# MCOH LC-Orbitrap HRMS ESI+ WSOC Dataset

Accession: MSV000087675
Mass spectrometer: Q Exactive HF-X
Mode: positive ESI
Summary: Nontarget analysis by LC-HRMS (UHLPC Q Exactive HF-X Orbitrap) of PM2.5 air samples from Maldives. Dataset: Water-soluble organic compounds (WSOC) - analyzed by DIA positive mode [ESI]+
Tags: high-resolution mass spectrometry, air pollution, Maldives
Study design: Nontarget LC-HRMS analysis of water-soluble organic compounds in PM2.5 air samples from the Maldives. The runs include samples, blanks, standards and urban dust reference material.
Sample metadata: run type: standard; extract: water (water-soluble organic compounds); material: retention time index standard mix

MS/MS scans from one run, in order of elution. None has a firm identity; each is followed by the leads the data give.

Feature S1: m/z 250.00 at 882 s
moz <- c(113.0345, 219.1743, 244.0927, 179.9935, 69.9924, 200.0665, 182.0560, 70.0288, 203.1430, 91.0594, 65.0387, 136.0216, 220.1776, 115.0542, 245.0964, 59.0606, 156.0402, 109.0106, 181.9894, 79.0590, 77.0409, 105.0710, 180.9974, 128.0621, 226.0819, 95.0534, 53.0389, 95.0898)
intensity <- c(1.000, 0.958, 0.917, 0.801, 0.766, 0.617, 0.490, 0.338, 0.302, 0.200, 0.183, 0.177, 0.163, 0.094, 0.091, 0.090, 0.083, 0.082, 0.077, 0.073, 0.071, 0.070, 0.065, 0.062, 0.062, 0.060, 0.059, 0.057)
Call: Reads as siloxane background ion. A better scan would help confirm this. Estimated probability 0.93.

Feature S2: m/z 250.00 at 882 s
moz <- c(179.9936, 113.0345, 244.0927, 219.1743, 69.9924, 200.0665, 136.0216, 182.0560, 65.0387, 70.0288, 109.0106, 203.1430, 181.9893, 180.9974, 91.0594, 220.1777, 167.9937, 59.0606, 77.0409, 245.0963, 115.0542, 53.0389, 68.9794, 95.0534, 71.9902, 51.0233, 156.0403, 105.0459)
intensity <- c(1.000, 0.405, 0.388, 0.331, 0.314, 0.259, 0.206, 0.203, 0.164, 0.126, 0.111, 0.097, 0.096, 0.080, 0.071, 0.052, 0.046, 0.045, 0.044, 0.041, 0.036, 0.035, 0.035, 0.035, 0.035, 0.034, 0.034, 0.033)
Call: Reads as siloxane background ion. A better scan would help confirm this. Estimated probability 0.93.

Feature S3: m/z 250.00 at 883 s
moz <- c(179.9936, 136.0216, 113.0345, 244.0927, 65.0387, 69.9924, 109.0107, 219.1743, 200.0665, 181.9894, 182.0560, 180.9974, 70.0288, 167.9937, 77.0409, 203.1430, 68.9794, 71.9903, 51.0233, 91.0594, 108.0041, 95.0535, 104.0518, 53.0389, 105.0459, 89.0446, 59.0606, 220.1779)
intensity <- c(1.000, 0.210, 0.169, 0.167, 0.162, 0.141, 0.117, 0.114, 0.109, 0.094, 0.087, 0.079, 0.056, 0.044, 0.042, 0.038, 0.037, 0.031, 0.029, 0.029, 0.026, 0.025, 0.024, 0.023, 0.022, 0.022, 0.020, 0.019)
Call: Reads as siloxane background ion. A better scan would help confirm this. Estimated probability 0.93.
